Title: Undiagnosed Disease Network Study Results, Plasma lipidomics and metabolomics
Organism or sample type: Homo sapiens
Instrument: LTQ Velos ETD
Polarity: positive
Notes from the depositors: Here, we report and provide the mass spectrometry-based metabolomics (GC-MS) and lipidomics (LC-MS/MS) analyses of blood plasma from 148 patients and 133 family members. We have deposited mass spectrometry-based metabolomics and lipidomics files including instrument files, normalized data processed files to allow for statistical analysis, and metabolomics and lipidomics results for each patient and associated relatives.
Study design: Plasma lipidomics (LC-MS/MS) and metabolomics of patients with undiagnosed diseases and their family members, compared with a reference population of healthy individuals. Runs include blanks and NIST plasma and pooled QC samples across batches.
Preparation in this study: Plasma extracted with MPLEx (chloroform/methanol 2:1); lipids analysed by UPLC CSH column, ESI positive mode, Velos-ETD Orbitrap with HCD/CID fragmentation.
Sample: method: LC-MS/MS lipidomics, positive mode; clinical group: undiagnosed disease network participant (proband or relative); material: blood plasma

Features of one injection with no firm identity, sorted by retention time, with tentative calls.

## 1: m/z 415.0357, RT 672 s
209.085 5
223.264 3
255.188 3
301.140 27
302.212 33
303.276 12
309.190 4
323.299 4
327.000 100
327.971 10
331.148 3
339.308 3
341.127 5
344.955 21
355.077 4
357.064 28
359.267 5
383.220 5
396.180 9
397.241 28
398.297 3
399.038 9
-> Likely inorganic or metal-containing ion. A better scan would help confirm this. Confidence 0.78.

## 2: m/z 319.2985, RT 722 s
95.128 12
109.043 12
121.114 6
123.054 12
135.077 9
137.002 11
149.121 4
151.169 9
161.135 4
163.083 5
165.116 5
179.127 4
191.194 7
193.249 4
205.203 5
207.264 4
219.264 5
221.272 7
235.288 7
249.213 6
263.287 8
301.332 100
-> The ion is C22H39O+. A better scan would help confirm this. Some main peaks are unassigned, so the spectrum may be mixed.

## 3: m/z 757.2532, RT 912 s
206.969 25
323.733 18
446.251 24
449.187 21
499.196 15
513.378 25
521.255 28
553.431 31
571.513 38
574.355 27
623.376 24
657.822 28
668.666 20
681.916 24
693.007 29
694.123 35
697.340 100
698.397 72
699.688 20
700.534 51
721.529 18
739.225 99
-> Tentative composition C34H45O19+. Some main peaks are unassigned, so the spectrum may be mixed.

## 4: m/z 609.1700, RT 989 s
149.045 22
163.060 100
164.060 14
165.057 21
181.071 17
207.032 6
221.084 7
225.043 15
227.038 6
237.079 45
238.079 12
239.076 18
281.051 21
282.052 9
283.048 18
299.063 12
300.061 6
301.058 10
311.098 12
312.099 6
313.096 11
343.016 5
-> Fragments with one fitting formula: 163.060 C6H11O5+, 149.045 C5H9O5+. Possible markers: 163.060 (hexose oxonium).

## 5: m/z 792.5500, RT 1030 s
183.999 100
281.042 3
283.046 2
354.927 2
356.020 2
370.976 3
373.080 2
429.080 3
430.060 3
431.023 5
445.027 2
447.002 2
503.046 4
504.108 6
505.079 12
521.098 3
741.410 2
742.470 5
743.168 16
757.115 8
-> Tentative composition C45H79NO8P+. A better scan would help confirm this.

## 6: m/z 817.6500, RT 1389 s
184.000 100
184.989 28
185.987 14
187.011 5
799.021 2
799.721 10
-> A weak lead: PC 38:1, C46H90NO8P, [M+H]+. What was isolated is the M+1 isotope of that ion. Confidence 0.63.

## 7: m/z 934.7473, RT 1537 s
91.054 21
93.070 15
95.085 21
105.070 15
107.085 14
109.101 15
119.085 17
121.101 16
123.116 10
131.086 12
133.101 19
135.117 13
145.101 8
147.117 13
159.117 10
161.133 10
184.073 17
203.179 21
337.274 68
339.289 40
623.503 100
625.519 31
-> Fragments with one fitting formula: 161.133 C12H17+, 159.117 C12H15+, 147.117 C11H15+, 145.101 C11H13+, 135.117 C10H15+, 133.101 C10H13+, 131.086 C10H11+, 123.116 C9H15+, 121.101 C9H13+, 119.085 C9H11+, 109.101 C8H13+, 107.085 C8H11+, 105.070 C8H9+, 95.085 C7H11+, 93.070 C7H9+, 91.054 C7H7+. Possible markers: 91.054 (benzyl or tropylium).
